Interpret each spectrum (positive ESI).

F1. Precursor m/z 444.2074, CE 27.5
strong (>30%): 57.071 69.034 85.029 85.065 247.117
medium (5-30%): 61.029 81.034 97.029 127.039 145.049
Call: [M+NH4]+ of C17H30O12; a weak lead is CCC(C)C(=O)OC1C(O)C(CO)OC(OC2OC(CO)C(O)C(O)C2O)C1O or something close to it. Estimated probability 0.58.

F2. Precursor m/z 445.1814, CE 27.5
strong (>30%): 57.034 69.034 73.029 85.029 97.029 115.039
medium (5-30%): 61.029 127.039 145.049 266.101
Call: [M+NH4]+ of C19H25NO10; a weak lead is Vicianin, N#CC(OC1OC(COC2OCC(O)C(O)C2O)C(O)C(O)C1O)c1ccccc1 or something close to it. Estimated probability 0.51.
Chance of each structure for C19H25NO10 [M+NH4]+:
  Vicianin, N#CC(OC1OC(COC2OCC(O)C(O)C2O)C(O)C(O)C1O)c1ccccc1 38%
  N#CCc1ccc(OC2OC(COC3OCC(O)C(O)C3O)C(O)C(O)C2O)cc1 (in silico) 4%
  other 58%

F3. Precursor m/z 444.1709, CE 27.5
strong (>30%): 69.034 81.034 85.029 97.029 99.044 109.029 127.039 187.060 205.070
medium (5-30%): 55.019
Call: [M+NH4]+ of C16H26O13; a weak lead is CC(=O)OCC1OC(OC2C(COC(C)=O)OC(O)C(O)C2O)C(O)C(O)C1O or something close to it. Class: Organooxygen compounds. Estimated probability 0.50.

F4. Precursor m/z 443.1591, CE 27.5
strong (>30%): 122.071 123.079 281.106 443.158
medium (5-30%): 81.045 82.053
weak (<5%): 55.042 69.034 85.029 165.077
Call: Ion formula probably C18H27N4O7S+. Estimated probability 0.67.
Chance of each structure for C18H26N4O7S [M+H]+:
  Cc1ncc(Cn2c(C)c(CCOC3OC(CO)C(O)C(O)C3O)sc2=O)c(N)n1 (in silico) 17%
  other 83%

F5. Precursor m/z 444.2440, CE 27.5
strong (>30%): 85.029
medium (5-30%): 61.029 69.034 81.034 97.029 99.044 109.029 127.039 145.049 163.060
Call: [M+NH4]+ of C18H34O11; a weak lead is CCCCCCOC1OC(COC2OC(CO)C(O)C(O)C2O)C(O)C(O)C1O or something close to it. Class: Fatty Acyls. Estimated probability 0.51.
Chance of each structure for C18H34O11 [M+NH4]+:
  CCCCCCOC1OC(CO)C(OC2OC(CO)C(O)C(O)C2O)C(O)C1O 25%
  CCCCCCOC1OC(COC2OC(CO)C(O)C(O)C2O)C(O)C(O)C1O 4%
  other 71%

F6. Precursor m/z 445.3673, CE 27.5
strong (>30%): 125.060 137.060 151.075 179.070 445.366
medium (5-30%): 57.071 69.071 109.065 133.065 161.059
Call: Ion formula probably C29H49O3+. This spectrum alone may not be enough to confirm it. Estimated probability 0.69.

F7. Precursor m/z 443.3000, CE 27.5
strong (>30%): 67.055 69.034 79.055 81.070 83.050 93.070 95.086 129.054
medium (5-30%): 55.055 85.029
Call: Tentatively the lipid FA 18:3 ester of mannitol (C24H42O7, [M+H]+). Estimated probability 0.62.

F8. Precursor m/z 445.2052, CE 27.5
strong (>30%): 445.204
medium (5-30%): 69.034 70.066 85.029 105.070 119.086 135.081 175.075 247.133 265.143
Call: Precursor loses C6H12O6 to 265.143. Small ions: 135.081 C9H11O+, 119.086 C9H11+, 105.070 C8H9+, 85.029 C4H5O2+, 69.034 C4H5O+.

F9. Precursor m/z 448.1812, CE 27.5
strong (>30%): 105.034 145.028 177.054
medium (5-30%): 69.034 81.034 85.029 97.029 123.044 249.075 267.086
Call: [M+NH4]+ of C19H26O11; a weak lead is 1,5-anhydro-2-O-(6-O-benzoyl-galactopyranosyl)-glucitol, O=C(OCC1OC(OC2COC(CO)C(O)C2O)C(O)C(O)C1O)c1ccccc1 or something close to it. Estimated probability 0.60.

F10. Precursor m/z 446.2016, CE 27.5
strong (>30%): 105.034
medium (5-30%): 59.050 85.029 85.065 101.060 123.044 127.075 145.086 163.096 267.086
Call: Ion formula probably C20H32NO10+. Estimated probability 0.67.

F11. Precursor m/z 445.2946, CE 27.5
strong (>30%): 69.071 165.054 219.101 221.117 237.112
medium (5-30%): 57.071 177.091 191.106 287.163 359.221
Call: [M+H]+ of C27H40O5; a weak lead is C=C(C)C1CCC(C)(O)C1CC1=C(O)C(C)(CC=C(C)C)C(=O)C(C(=O)C(C)CC)=C1O or something close to it. Estimated probability 0.50.
Chance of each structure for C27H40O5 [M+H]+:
  C=C(C)C1CCC(C)(O)C1CC1=C(O)C(C)(CC=C(C)C)C(=O)C(C(=O)C(C)CC)=C1O 20%
  CCC(C)C(=O)C1=C(O)C2=C(OC(C)(C)C3CCC(C)(O)C3C2)C(C)(CC=C(C)C)C1=O 10%
  CCC(C)C(=O)C1=C(O)C(C)=C2OC(C(C)(O)CCC=C(C)C)CC2(CC=C(C)C)C1=O 4%
  C=C(C)C1CCC(C)(O)C1CC1=C(O)C(C)(CC=C(C)C)C(=O)C(C(=O)CC(C)C)=C1O 4%
  other 62%

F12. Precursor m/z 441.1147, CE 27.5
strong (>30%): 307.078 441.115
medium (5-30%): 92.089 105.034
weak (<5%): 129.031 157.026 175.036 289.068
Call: Ion formula probably C21H22NaO9+. Estimated probability 0.74.
Chance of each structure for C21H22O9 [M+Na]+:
  O=C(OCC1OC(OC(C(=O)O)c2ccccc2)C(O)C(O)C1O)c1ccccc1 20%
  other 80%

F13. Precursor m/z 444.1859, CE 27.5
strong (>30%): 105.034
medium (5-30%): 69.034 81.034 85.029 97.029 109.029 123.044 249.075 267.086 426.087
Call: Ion formula probably C20H30NO10+. Estimated probability 0.61.

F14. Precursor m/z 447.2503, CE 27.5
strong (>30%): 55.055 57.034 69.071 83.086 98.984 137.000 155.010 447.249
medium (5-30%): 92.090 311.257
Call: Tentatively the lipid LPG 16:1 (C22H43O9P, [M+H-2H2O]+). Estimated probability 0.54.

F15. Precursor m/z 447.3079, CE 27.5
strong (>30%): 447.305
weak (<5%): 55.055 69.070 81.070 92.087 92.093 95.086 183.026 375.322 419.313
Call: Precursor loses CO to 419.313. Small ions: 95.086 C7H11+, 81.070 C6H9+, 69.070 C5H9+.

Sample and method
Source given for the study: Prunus persica
Instrument: Q Exactive
Dataset: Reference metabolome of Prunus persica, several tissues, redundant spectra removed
